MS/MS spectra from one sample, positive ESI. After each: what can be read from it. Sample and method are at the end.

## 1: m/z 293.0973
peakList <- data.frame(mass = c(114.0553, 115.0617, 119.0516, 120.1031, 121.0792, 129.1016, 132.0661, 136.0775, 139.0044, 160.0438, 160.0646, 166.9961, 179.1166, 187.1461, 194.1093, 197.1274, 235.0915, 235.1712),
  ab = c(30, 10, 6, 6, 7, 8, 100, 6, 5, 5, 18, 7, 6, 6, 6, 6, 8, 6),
  label = c("C5H8NO2+", NA, NA, NA, NA, "C6H13N2O+", "C5H10NO3+", NA, NA, NA, NA, NA, NA, NA, NA, NA, "C8H15N2O6+ (C2H2O2 lost)", NA))
What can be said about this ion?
[M+H]+ of C10H16N2O8; best candidate, uncertain: EDTA, O=C(O)CN(CCN(CC(=O)O)CC(=O)O)CC(=O)O. Class: Carboxylic acids and derivatives. It comes off at 1.9 min.
Candidates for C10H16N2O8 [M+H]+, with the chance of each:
  EDTA, O=C(O)CN(CCN(CC(=O)O)CC(=O)O)CC(=O)O (0.64)
  other (0.36)

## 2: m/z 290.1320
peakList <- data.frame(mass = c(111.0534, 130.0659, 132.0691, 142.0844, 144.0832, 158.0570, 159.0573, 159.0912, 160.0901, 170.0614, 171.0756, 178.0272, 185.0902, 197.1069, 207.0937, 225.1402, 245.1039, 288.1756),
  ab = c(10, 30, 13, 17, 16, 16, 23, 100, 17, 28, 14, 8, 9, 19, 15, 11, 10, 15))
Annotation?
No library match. No confident formula. Low-mass fragments fit 171.0756 C7H11N2O3+, 159.0912 C10H11N2+. It comes off at 2.5 min.

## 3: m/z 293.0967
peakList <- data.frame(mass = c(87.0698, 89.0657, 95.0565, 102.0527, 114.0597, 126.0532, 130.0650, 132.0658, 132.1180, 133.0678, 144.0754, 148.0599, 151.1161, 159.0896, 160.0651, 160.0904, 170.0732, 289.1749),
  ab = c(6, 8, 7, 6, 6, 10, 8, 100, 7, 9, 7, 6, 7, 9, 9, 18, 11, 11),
  label = c(NA, NA, NA, NA, NA, NA, "C9H8N+", "C5H10NO3+", NA, NA, NA, "C5H10NO4+", NA, NA, NA, NA, NA, NA))
What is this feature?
[M+H]+ of C10H16N2O8; best candidate, uncertain: EDTA, O=C(O)CN(CCN(CC(=O)O)CC(=O)O)CC(=O)O. Class: Carboxylic acids and derivatives. It comes off at 2.5 min.
Candidates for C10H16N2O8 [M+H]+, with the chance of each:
  EDTA, O=C(O)CN(CCN(CC(=O)O)CC(=O)O)CC(=O)O (0.58)
  other (0.42)

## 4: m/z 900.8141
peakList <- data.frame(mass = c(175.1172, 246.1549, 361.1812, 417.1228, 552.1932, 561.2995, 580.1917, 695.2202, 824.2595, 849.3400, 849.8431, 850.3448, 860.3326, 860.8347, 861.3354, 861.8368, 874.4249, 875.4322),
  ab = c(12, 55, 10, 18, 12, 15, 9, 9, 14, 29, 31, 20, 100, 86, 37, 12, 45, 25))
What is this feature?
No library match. No confident formula. It comes off at 2.9 min.

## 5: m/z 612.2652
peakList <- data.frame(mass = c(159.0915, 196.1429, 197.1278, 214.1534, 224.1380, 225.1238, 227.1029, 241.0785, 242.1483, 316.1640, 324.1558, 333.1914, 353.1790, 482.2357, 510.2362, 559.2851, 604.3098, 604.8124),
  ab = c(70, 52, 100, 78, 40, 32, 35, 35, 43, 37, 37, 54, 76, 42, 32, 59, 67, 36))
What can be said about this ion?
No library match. No confident formula. Low-mass fragments fit 159.0915 C10H11N2+. It comes off at 3.0 min.

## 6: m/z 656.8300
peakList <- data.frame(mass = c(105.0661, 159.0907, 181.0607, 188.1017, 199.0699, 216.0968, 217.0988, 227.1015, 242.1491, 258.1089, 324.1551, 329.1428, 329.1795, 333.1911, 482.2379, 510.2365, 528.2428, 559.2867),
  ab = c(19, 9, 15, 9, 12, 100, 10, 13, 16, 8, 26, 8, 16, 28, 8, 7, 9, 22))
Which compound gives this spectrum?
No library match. No confident formula. Low-mass fragments fit 159.0907 C10H11N2+. It comes off at 3.1 min.

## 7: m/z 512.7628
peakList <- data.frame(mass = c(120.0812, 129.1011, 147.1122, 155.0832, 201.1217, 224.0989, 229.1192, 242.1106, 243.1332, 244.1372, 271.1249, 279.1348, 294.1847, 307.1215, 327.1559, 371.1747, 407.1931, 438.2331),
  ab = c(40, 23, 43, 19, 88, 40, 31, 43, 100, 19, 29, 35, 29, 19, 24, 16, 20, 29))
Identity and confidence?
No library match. No confident formula. Low-mass fragments fit 147.1122 C6H15N2O2+, 120.0812 C8H10N+. It comes off at 3.3 min.

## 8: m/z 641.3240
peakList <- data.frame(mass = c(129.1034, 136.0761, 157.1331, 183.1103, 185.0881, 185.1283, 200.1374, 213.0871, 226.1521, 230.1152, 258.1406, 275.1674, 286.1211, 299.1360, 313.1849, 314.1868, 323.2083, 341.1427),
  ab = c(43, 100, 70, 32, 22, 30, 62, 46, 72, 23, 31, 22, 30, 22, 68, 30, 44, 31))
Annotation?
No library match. No confident formula. Low-mass fragments fit 136.0761 C8H10NO+. It comes off at 3.3 min.

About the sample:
Sample origin: Mus musculus
Instrument: impact
Material: caecum tissue
Extract: methanol-water (1:1)
Method: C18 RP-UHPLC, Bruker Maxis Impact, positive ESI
Health: colorectal cancer
Data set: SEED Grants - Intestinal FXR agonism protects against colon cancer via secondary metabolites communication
Tags: SEED Grants, Mouse, GNPS, Metabolomics
Accession: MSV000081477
